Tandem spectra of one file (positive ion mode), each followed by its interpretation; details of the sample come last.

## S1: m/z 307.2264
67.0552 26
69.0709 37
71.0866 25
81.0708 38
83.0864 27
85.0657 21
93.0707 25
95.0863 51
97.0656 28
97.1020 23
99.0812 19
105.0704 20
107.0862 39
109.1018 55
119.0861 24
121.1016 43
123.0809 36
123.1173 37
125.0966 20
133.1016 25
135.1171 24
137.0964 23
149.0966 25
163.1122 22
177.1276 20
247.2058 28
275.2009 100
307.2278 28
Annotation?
Composition C19H31O3+; not identified further. Confidence 1.00. Eluted at 754 s.
Annotated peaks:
67.0552: C5H7+
69.0709: C5H9+
71.0866: C5H11+
81.0708: C6H9+
83.0864: C6H11+
85.0657: C5H9O+
93.0707: C7H9+
95.0863: C7H11+
97.0656: C6H9O+
97.1020: C7H13+
99.0812: C6H11O+
105.0704: C8H9+
107.0862: C8H11+
109.1018: C8H13+
119.0861: C9H11+
123.1173: C9H15+
125.0966: C8H13O+
135.1171: C10H15+
137.0964: C9H13O+
149.0966: C10H13O+
163.1122: C11H15O+
177.1276: C12H17O+
307.2278: C19H31O3+ (precursor)

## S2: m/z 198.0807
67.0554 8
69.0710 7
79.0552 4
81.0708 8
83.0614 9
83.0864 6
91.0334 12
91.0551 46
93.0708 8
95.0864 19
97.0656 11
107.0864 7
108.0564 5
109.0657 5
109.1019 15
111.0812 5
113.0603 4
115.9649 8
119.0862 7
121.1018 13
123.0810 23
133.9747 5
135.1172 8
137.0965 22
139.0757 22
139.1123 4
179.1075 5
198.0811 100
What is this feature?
Likely formula C7H11N5S ([M+H]+, ion C7H12N5S+). Class: Triazines. A better scan would help confirm this. Confidence 0.83. Eluted at 755 s.
Annotated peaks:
83.0614: C4H7N2+
91.0334: C2H7N2S+
108.0564: C5H6N3+ (C2H6N2S lost)
137.0965: C7H11N3+•
198.0811: C7H12N5S+ (precursor)
Possible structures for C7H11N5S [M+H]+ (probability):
2-N-cyclopropyl-6-methylsulfanyl-1,3,5-triazine-2,4-diamine, CSc1nc(N)nc(NC2CC2)n1 (10%)
6-methylsulfanyl-2-N-prop-2-enyl-1,3,5-triazine-2,4-diamine, C=CCNc1nc(N)nc(SC)n1 (8%)
none of these (82%)

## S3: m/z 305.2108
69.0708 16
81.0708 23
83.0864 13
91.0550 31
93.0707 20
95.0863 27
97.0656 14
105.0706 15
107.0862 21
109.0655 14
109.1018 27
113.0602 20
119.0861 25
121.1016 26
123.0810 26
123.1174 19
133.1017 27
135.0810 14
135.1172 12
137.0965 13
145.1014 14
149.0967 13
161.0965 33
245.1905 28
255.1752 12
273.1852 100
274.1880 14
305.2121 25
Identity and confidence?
Composition C19H29O3+; not identified further. Confidence 1.00. Eluted at 755 s.
Annotated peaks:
69.0708: C5H9+
81.0708: C6H9+
83.0864: C6H11+
91.0550: C7H7+
93.0707: C7H9+
95.0863: C7H11+
97.0656: C6H9O+
105.0706: C8H9+
107.0862: C8H11+
109.0655: C7H9O+
109.1018: C8H13+
113.0602: C6H9O2+
119.0861: C9H11+
123.1174: C9H15+
135.1172: C10H15+
137.0965: C9H13O+
149.0967: C10H13O+
161.0965: C11H13O+
255.1752: C18H23O+ (CH6O2 lost)
305.2121: C19H29O3+ (precursor)
Possible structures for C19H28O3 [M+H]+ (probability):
CCC=CC=C1C(=O)C=CC1CCCCCCCC(=O)OC (24%)
none of these (76%)

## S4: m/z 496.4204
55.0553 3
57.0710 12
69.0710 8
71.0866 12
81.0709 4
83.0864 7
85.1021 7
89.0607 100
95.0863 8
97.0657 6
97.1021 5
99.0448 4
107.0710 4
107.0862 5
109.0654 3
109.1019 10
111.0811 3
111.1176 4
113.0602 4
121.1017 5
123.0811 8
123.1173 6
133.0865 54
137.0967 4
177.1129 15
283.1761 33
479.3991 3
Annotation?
[M+NH4]+ of C26H54O7; a weak lead is 3,6,9,12,15,18-Hexaoxadotriacontan-1-ol, CCCCCCCCCCCCCCOCCOCCOCCOCCOCCOCCO or something close to it. Class: Organooxygen compounds. Confidence 0.51. Eluted at 755 s.
Annotated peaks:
57.0710: C4H9+
69.0710: C5H9+
71.0866: C5H11+
81.0709: C6H9+
83.0864: C6H11+
85.1021: C6H13+
95.0863: C7H11+
97.0657: C6H9O+
97.1021: C7H13+
99.0448: C5H7O2+
107.0862: C8H11+
109.1019: C8H13+
123.1173: C9H15+
137.0967: C9H13O+
283.1761: C12H27O7+
Possible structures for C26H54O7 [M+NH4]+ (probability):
3,6,9,12,15,18-Hexaoxadotriacontan-1-ol, CCCCCCCCCCCCCCOCCOCCOCCOCCOCCOCCO (33%)
none of these (67%)

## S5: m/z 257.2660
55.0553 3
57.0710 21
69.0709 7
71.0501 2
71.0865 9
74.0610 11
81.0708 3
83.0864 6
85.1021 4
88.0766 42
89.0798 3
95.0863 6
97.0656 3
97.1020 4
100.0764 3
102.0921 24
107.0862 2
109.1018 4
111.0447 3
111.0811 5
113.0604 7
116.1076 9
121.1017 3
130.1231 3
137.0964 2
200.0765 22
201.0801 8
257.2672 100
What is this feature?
Unassigned. Eluted at 754 s.

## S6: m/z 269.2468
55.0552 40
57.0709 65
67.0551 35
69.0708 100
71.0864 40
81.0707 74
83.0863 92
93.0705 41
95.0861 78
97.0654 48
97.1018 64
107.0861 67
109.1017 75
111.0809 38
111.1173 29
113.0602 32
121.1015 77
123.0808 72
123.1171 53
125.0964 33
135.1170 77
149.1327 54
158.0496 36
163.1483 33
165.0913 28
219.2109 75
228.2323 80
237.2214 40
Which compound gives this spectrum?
Mass differences fit CH4O to 237.2214. Fragments with one fitting formula: 125.0964 C8H13O+, 113.0602 C6H9O2+, 111.1173 C8H15+, 111.0809 C7H11O+, 109.1017 C8H13+, 97.1018 C7H13+, 97.0654 C6H9O+, 95.0861 C7H11+, 83.0863 C6H11+, 81.0707 C6H9+, 71.0864 C5H11+, 69.0708 C5H9+, 67.0551 C5H7+. Eluted at 753 s.

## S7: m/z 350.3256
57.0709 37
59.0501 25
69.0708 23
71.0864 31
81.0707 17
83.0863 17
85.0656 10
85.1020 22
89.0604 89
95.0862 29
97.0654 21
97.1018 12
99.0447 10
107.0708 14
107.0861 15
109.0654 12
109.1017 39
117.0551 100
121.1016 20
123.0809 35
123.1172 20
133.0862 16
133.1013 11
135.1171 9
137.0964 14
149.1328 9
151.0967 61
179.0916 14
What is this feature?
Best ion formula, uncertain: C19H44NO4+. A better scan would help confirm this. Confidence 0.64. Eluted at 753 s.
Annotated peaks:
57.0709: C4H9+
59.0501: C3H7O+
69.0708: C5H9+
71.0864: C5H11+
81.0707: C6H9+
83.0863: C6H11+
85.0656: C5H9O+
85.1020: C6H13+
95.0862: C7H11+
97.0654: C6H9O+
97.1018: C7H13+
99.0447: C5H7O2+
107.0708: C4H11O3+
107.0861: C8H11+
109.0654: C7H9O+
109.1017: C8H13+
117.0551: C5H9O3+
123.1172: C9H15+
135.1171: C10H15+
137.0964: C9H13O+
149.1328: C11H17+
151.0967: C6H15O4+
Possible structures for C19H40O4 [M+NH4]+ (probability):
2-[2-(2-tridecoxyethoxy)ethoxy]ethanol, CCCCCCCCCCCCCOCCOCCOCCO (24%)
none of these (76%)

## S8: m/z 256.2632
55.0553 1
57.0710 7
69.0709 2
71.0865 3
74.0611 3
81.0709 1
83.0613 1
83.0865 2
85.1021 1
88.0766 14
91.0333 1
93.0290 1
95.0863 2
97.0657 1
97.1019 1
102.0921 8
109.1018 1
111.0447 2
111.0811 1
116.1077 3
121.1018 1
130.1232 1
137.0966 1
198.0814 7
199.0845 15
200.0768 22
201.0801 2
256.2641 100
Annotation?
Best ion formula, uncertain: C16H34NO+. The call may need more than this one scan. Eluted at 756 s.

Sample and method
Listed for the study as a whole: Synechococcus, environmental samples
Mass spectrometer: Q Exactive
Method: Pos mode, MS2
Data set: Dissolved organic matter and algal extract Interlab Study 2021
Tags: Marine water, Phytoplankton
